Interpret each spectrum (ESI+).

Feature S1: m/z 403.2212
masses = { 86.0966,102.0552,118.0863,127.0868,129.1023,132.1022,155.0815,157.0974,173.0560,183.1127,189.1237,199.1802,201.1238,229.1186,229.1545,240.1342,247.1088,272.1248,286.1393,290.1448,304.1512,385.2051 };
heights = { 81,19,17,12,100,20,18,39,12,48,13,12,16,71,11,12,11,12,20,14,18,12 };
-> Best ion formula, uncertain: C17H31N4O7+. This scan alone may not settle the call. Confidence 0.66. RT 1.8 min.
Fragment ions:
- 304.1512 C12H22N3O6+ loss of C5H9NO
- 286.1393 C12H20N3O5+ loss of C5H11NO2
- 272.1248 C11H18N3O5+ loss of C6H13NO2
- 240.1342 C11H18N3O3+ loss of C6H13NO4
- 229.1545 C11H21N2O3+ loss of C6H10N2O4
- 229.1186 C10H17N2O4+ loss of C7H14N2O3
- 201.1238 C9H17N2O3+
- 199.1802 C11H23N2O+
- 189.1237 C8H17N2O3+
- 183.1127 C9H15N2O2+
- 173.0560 C6H9N2O4+
- 157.0974 C7H13N2O2+
- 155.0815 C7H11N2O2+
- 132.1022 C6H14NO2+
- 129.1023 C6H13N2O+
- 127.0868 C6H11N2O+
- 118.0863 C5H12NO2+
- 102.0552 C4H8NO2+
- 86.0966 C5H12N+

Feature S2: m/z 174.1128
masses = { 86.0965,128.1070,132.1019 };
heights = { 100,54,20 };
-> Tentatively N-acetyl-l-leucine, CC(=O)NC(CC(C)C)C(=O)O or a related isomer (C8H15NO3, [M+H]+). Confidence 0.63. RT 1.9 min.
Fragment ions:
- 132.1019 C6H14NO2+ loss of C2H2O
- 128.1070 C7H14NO+ loss of CH2O2
- 86.0965 C5H12N+ loss of C3H4O3
Candidates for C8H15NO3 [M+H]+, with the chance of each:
- N-acetyl-l-leucine, CC(=O)NC(CC(C)C)C(=O)O (0.63)
- N-Acetyl-allo-isoleucine, CCC(C)C(NC(C)=O)C(=O)O (0.06)
- N-acetyl-d-norleucine, CCCCC(NC(C)=O)C(=O)O (0.06)
- something else (0.25)

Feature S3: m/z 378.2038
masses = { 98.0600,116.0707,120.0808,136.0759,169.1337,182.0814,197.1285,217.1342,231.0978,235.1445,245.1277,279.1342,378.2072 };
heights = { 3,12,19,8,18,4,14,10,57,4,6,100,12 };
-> Tentatively Val-Pro-Tyr, CC(C)C(N)C(=O)N1CCCC1C(=O)NC(Cc1ccc(O)cc1)C(=O)O or a related isomer (C19H27N3O5, [M+H]+). Likely class: Carboxylic acids and derivatives. Confidence 0.67. RT 1.8 min.
Fragment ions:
- 378.2072 precursor
- 279.1342 C14H19N2O4+ loss of C5H9NO
- 245.1277 C14H17N2O2+ loss of C5H11NO3
- 231.0978 C9H15N2O5+ loss of C10H13N
- 217.1342 C13H17N2O+ loss of C6H11NO4
- 197.1285 C10H17N2O2+ loss of C9H11NO3
- 182.0814 C9H12NO3+ loss of C10H16N2O2
- 169.1337 C9H17N2O+
- 136.0759 C8H10NO+
- 120.0808 C8H10N+
- 116.0707 C5H10NO2+
Candidates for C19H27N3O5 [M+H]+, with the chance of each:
- Val-Pro-Tyr, CC(C)C(N)C(=O)N1CCCC1C(=O)NC(Cc1ccc(O)cc1)C(=O)O (0.67)
- something else (0.33)

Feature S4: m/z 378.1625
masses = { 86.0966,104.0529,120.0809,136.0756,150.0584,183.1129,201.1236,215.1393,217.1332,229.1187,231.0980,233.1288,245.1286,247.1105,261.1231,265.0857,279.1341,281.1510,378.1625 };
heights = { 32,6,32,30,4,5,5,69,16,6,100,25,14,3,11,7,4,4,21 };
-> Low-mass fragments fit 120.0809 C8H10N+, 86.0966 C5H12N+. Possible markers: 120.0809 (phenylalanine immonium), 86.0966 (leucine or isoleucine immonium). No confident formula. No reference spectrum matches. RT 1.9 min.

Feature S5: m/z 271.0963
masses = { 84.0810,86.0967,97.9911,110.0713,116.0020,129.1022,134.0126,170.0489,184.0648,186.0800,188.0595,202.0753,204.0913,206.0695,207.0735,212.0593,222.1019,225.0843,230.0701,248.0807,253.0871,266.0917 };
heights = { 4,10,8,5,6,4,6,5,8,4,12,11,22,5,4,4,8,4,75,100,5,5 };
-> Likely calcium adduct ion: CaC10H19N2O4+. Confidence 0.57. RT 1.9 min.

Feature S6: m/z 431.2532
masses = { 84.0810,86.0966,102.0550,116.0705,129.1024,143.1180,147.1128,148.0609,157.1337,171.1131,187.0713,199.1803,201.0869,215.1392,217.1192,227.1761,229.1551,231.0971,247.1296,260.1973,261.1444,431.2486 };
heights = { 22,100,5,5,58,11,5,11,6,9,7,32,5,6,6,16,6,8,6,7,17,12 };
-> C19H35N4O7+; most likely C19H34N4O7 as [M+H]+. No structure assigned. Confidence 0.79. RT 1.7 min.
Fragment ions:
- 431.2486 precursor
- 261.1444 C11H21N2O5+ loss of C8H14N2O2
- 260.1973 C12H26N3O3+ loss of C7H9NO4
- 247.1296 C10H19N2O5+ loss of C9H16N2O2
- 231.0971 C9H15N2O5+
- 229.1551 C11H21N2O3+
- 227.1761 C12H23N2O2+
- 217.1192 C9H17N2O4+
- 215.1392 C10H19N2O3+
- 201.0869 C8H13N2O4+
- 199.1803 C11H23N2O+
- 187.0713 C7H11N2O4+
- 171.1131 C8H15N2O2+
- 157.1337 C8H17N2O+
- 148.0609 C5H10NO4+
- 147.1128 C6H15N2O2+
- 143.1180 C7H15N2O+
- 129.1024 C6H13N2O+
- 116.0705 C5H10NO2+
- 102.0550 C4H8NO2+
- 86.0966 C5H12N+
- 84.0810 C5H10N+

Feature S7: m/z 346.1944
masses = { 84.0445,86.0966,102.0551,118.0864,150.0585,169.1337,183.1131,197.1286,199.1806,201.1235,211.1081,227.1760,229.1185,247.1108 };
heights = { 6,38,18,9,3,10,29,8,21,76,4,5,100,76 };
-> Low-mass fragments fit 118.0864 C5H12NO2+, 102.0551 C4H8NO2+, 86.0966 C5H12N+, 84.0445 C4H6NO+. Possible markers: 86.0966 (leucine or isoleucine immonium). No confident formula. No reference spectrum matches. RT 1.6 min.

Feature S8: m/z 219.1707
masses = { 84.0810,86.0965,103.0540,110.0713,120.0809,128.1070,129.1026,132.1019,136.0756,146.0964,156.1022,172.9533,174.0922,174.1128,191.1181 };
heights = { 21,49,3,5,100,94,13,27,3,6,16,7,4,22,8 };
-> Best ion formula, uncertain: C10H23N2O3+. Confidence 0.60. RT 1.9 min.
Fragment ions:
- 174.1128 C8H16NO3+ loss of C2H7N
- 156.1022 C8H14NO2+ loss of C2H9NO
- 132.1019 C6H14NO2+ loss of C4H9NO
- 129.1026 C6H13N2O+ loss of C4H10O2
- 128.1070 C7H14NO+ loss of C3H9NO2
- 120.0809 C8H10N+ loss of C2H13NO3
- 86.0965 C5H12N+ loss of C5H11NO3
- 84.0810 C5H10N+ loss of C5H13NO3

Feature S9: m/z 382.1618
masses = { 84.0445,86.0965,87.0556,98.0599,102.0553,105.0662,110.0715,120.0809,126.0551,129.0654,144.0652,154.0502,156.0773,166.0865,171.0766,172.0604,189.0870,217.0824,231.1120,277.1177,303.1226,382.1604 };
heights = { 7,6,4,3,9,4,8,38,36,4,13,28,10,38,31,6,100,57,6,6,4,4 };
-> Likely Ser-Glu-Phe, NC(CO)C(=O)NC(CCC(=O)O)C(=O)NC(Cc1ccccc1)C(=O)O or a close isomer (C17H23N3O7, [M+H]+). Confidence 0.75. RT 1.7 min.
Fragment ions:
- 382.1604 precursor
- 277.1177 C14H17N2O4+ loss of C3H7NO3
- 231.1120 C13H15N2O2+ loss of C4H9NO5
- 217.0824 C8H13N2O5+ loss of C9H11NO2
- 189.0870 C7H13N2O4+ loss of C10H11NO3
- 172.0604 C7H10NO4+
- 171.0766 C7H11N2O3+
- 166.0865 C9H12NO2+
- 156.0773 C6H10N3O2+
- 154.0502 C7H8NO3+
- 144.0652 C6H10NO3+
- 129.0654 C5H9N2O2+
- 126.0551 C6H8NO2+
- 120.0809 C8H10N+
- 110.0715 C5H8N3+
- 105.0662 C3H9N2O2+
- 102.0553 C4H8NO2+
- 86.0965 C5H12N+
- 84.0445 C4H6NO+
Candidates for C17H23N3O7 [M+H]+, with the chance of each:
- Ser-Glu-Phe, NC(CO)C(=O)NC(CCC(=O)O)C(=O)NC(Cc1ccccc1)C(=O)O (0.75)
- something else (0.25)

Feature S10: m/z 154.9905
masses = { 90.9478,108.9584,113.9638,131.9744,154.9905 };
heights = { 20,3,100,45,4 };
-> Reads as inorganic or metal-containing ion. Confidence 0.80. RT 1.5 min.

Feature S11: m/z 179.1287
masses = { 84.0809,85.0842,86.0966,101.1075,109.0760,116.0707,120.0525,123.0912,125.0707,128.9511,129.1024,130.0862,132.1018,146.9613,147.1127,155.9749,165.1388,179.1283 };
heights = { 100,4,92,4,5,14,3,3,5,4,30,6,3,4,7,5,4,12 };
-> Low-mass fragments fit 86.0966 C5H12N+, 84.0809 C5H10N+. Possible markers: 86.0966 (leucine or isoleucine immonium), 84.0809 (lysine or pipecolate immonium). No confident formula. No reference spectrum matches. RT 1.7 min.

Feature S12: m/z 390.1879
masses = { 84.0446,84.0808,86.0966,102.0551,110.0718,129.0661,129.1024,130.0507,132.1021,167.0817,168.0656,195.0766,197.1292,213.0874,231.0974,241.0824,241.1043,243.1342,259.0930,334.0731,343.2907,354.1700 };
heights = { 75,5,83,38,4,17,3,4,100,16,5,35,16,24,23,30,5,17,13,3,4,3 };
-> Tentatively Glu-Glu-Leu, CC(C)CC(NC(=O)C(CCC(=O)O)NC(=O)C(N)CCC(=O)O)C(=O)O or a related isomer (C16H27N3O8, [M+H]+). Confidence 0.52. RT 1.5 min.
Fragment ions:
- 259.0930 C10H15N2O6+ loss of C6H13NO2
- 243.1342 C11H19N2O4+ loss of C5H9NO4
- 241.1043 C7H17N2O7+ loss of C9H11NO
- 241.0824 C10H13N2O5+ loss of C6H15NO3
- 231.0974 C9H15N2O5+ loss of C7H13NO3
- 213.0874 C9H13N2O4+ loss of C7H15NO4
- 197.1292 C10H17N2O2+ loss of C6H11NO6
- 195.0766 C9H11N2O3+ loss of C7H17NO5
- 168.0656 C8H10NO3+
- 167.0817 C8H11N2O2+
- 132.1021 C6H14NO2+
- 129.0661 C5H9N2O2+
- 102.0551 C4H8NO2+
- 86.0966 C5H12N+
- 84.0808 C5H10N+
- 84.0446 C4H6NO+
Candidates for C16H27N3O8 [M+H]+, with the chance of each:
- Glu-Glu-Leu, CC(C)CC(NC(=O)C(CCC(=O)O)NC(=O)C(N)CCC(=O)O)C(=O)O (0.34)
- Glu-Glu-Ile, CCC(C)C(NC(=O)C(CCC(=O)O)NC(=O)C(N)CCC(=O)O)C(=O)O (0.10)
- something else (0.56)

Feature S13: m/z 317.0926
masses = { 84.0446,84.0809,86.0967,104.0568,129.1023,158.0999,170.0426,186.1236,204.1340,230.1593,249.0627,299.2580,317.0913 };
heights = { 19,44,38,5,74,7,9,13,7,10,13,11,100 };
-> Low-mass fragments fit 86.0967 C5H12N+, 84.0809 C5H10N+, 84.0446 C4H6NO+. Possible markers: 86.0967 (leucine or isoleucine immonium), 84.0809 (lysine or pipecolate immonium), 84.0446 (glutamate or glutamine fragment). No confident formula. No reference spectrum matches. RT 1.5 min.

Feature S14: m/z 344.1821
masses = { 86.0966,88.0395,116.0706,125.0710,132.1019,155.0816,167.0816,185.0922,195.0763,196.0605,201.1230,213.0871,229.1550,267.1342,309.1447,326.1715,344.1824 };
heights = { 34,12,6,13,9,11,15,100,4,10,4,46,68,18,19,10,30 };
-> Tentatively Asp-Pro-Ile, CCC(C)C(NC(=O)C1CCCN1C(=O)C(N)CC(=O)O)C(=O)O or a related isomer (C15H25N3O6, [M+H]+). Confidence 0.52. RT 1.7 min.
Fragment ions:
- 344.1824 precursor
- 326.1715 C15H24N3O5+ loss of H2O
- 309.1447 C15H21N2O5+ loss of H2O + NH3
- 267.1342 C13H19N2O4+ loss of C2H7NO2
- 229.1550 C11H21N2O3+ loss of C4H5NO3
- 213.0871 C9H13N2O4+ loss of C6H13NO2
- 196.0605 C9H10NO4+ loss of C6H16N2O2
- 185.0922 C8H13N2O3+ loss of C7H13NO3
- 167.0816 C8H11N2O2+ loss of C7H15NO4
- 155.0816 C7H11N2O2+ loss of C8H15NO4
- 132.1019 C6H14NO2+
- 125.0710 C6H9N2O+
- 116.0706 C5H10NO2+
- 88.0395 C3H6NO2+
- 86.0966 C5H12N+
Candidates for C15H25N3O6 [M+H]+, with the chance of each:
- Asp-Pro-Ile, CCC(C)C(NC(=O)C1CCCN1C(=O)C(N)CC(=O)O)C(=O)O (0.34)
- Asp-Pro-Leu, CC(C)CC(NC(=O)C1CCCN1C(=O)C(N)CC(=O)O)C(=O)O (0.16)
- something else (0.50)

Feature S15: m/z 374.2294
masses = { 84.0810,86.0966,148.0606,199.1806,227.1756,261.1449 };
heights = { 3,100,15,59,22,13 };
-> Tentatively Ile-Ile-Glu, CCC(C)C(N)C(=O)NC(C(=O)NC(CCC(=O)O)C(=O)O)C(C)CC or a related isomer (C17H31N3O6, [M+H]+). Confidence 0.51. RT 1.8 min.
Fragment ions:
- 261.1449 C11H21N2O5+ loss of C6H11NO
- 227.1756 C12H23N2O2+ loss of C5H9NO4
- 199.1806 C11H23N2O+ loss of C6H9NO5
- 148.0606 C5H10NO4+
- 86.0966 C5H12N+
Candidates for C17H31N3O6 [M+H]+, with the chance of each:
- Ile-Ile-Glu, CCC(C)C(N)C(=O)NC(C(=O)NC(CCC(=O)O)C(=O)O)C(C)CC (0.17)
- Leu-Leu-Glu, CC(C)CC(N)C(=O)NC(CC(C)C)C(=O)NC(CCC(=O)O)C(=O)O (0.10)
- Ile-Leu-Glu, CCC(C)C(N)C(=O)NC(CC(C)C)C(=O)NC(CCC(=O)O)C(=O)O (0.07)
- Leu-Ile-Glu, CCC(C)C(NC(=O)C(N)CC(C)C)C(=O)NC(CCC(=O)O)C(=O)O (0.05)
- something else (0.61)

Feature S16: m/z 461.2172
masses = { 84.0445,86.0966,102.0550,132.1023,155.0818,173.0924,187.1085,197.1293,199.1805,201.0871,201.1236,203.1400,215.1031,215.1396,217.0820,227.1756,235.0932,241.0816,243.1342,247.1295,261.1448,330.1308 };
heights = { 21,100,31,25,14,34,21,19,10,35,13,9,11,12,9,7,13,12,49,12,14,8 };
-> Low-mass fragments fit 173.0924 C7H13N2O3+, 155.0818 C7H11N2O2+, 132.1023 C6H14NO2+, 102.0550 C4H8NO2+, 86.0966 C5H12N+, 84.0445 C4H6NO+. Possible markers: 86.0966 (leucine or isoleucine immonium), 84.0445 (glutamate or glutamine fragment). Tentative formulas, best first: C19H34N4O7P+ 0.09. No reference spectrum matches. RT 1.7 min.

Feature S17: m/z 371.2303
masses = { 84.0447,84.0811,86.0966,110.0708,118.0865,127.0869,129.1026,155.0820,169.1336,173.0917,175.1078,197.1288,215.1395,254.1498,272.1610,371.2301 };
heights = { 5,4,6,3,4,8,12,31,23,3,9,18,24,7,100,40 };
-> C17H31N4O5+; most likely C17H30N4O5 as [M+H]+. No structure assigned. Confidence 0.89. RT 1.8 min.
Fragment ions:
- 371.2301 precursor
- 272.1610 C12H22N3O4+ loss of C5H9NO
- 254.1498 C12H20N3O3+ loss of C5H11NO2
- 215.1395 C10H19N2O3+ loss of C7H12N2O2
- 197.1288 C10H17N2O2+ loss of C7H14N2O3
- 175.1078 C7H15N2O3+ loss of C10H16N2O2
- 169.1336 C9H17N2O+
- 155.0820 C7H11N2O2+
- 129.1026 C6H13N2O+
- 127.0869 C6H11N2O+
- 86.0966 C5H12N+
- 84.0447 C4H6NO+
Candidates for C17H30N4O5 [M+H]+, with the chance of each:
- CC(C)C(N)C(=O)NCC(=O)N1CCCC1C(=O)NC(C(=O)O)C(C)C (in silico) (0.13)
- CC(C)C(N)C(=O)N1CCCC1C(=O)NCC(=O)NC(C(=O)O)C(C)C (0.12)
- something else (0.75)

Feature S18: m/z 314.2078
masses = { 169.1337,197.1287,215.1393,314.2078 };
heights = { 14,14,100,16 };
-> Likely Val-Pro-Val, CC(C)C(N)C(=O)N1CCCC1C(=O)NC(C(=O)O)C(C)C or a close isomer (C15H27N3O4, [M+H]+). Confidence 0.71. RT 1.5 min.
Fragment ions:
- 314.2078 precursor
- 215.1393 C10H19N2O3+ loss of C5H9NO
- 197.1287 C10H17N2O2+ loss of C5H11NO2
- 169.1337 C9H17N2O+ loss of C6H11NO3
Candidates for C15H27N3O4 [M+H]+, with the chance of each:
- Val-Pro-Val, CC(C)C(N)C(=O)N1CCCC1C(=O)NC(C(=O)O)C(C)C (0.71)
- something else (0.29)

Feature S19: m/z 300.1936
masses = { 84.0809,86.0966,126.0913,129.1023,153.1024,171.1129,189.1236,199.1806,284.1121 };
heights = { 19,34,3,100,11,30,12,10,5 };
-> Best ion formula, uncertain: C14H26N3O4+. This scan alone may not settle the call. Confidence 0.51. RT 1.6 min.
Fragment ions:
- 199.1806 C11H23N2O+ loss of C3H3NO3
- 189.1236 C8H17N2O3+ loss of C6H9NO
- 171.1129 C8H15N2O2+ loss of C6H11NO2
- 153.1024 C8H13N2O+ loss of C6H13NO3
- 129.1023 C6H13N2O+ loss of C8H13NO3
- 86.0966 C5H12N+
- 84.0809 C5H10N+

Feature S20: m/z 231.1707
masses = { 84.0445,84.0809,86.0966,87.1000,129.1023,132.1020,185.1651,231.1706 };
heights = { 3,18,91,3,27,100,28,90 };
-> C11H23N2O3+; most likely C11H22N2O3 as [M+H]+. No structure assigned. Likely class: Carboxylic acids and derivatives. Confidence 0.98. RT 1.5 min.
Fragment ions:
- 231.1706 precursor
- 185.1651 C10H21N2O+ loss of CH2O2
- 132.1020 C6H14NO2+ loss of C5H9NO
- 129.1023 C6H13N2O+ loss of C5H10O2
- 86.0966 C5H12N+ loss of C6H11NO3
- 84.0809 C5H10N+ loss of C6H13NO3
Candidates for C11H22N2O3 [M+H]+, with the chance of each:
- Valylleucine, CC(C)CC(NC(=O)C(N)C(C)C)C(=O)O (0.25)
- ValylIsoleucine, CCC(C)C(NC(=O)C(N)C(C)C)C(=O)O (0.11)
- Leucylvaline, CC(C)CC(N)C(=O)NC(C(=O)O)C(C)C (0.04)
- something else (0.60)

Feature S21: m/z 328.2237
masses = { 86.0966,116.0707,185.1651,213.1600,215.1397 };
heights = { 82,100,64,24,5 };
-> Tentatively Leu-Val-Pro, CC(C)CC(N)C(=O)NC(C(=O)N1CCCC1C(=O)O)C(C)C or a related isomer (C16H29N3O4, [M+H]+). Confidence 0.52. RT 1.8 min.
Fragment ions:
- 215.1397 C10H19N2O3+ loss of C6H11NO
- 213.1600 C11H21N2O2+ loss of C5H9NO2
- 185.1651 C10H21N2O+ loss of C6H9NO3
- 116.0707 C5H10NO2+
- 86.0966 C5H12N+
Candidates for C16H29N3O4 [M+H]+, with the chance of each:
- Ile-Val-Pro, CCC(C)C(N)C(=O)NC(C(=O)N1CCCC1C(=O)O)C(C)C (0.10)
- Val-Ile-Pro, CCC(C)C(NC(=O)C(N)C(C)C)C(=O)N1CCCC1C(=O)O (0.08)
- Leu-Val-Pro, CC(C)CC(N)C(=O)NC(C(=O)N1CCCC1C(=O)O)C(C)C (0.06)
- Val-Leu-Pro, CC(C)CC(NC(=O)C(N)C(C)C)C(=O)N1CCCC1C(=O)O (0.04)
- something else (0.72)

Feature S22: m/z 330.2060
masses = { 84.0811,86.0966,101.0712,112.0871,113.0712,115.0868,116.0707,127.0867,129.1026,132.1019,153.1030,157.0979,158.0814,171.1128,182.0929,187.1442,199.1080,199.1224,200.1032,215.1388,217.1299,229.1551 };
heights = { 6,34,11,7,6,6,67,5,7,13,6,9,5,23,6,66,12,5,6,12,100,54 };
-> Low-mass fragments fit 153.1030 C8H13N2O+, 129.1026 C6H13N2O+, 116.0707 C5H10NO2+, 115.0868 C5H11N2O+, 113.0712 C5H9N2O+, 101.0712 C4H9N2O+, 86.0966 C5H12N+, 84.0811 C5H10N+. Possible markers: 86.0966 (leucine or isoleucine immonium). No confident formula. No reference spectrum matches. RT 1.7 min.

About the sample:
Species: Bacillus subtilis
Instrument: Q Exactive
Preparation in this study: Cells grown in LB, quenched in cold methanol, sonicated, dried, resuspended in 50% methanol with 1% formic acid. Q Exactive, C18 Kinetex column, water/acetonitrile with formic acid gradient, positive mode data-dependent MS/MS.
Title: Bacillus-Fungus interaction IV
Tags: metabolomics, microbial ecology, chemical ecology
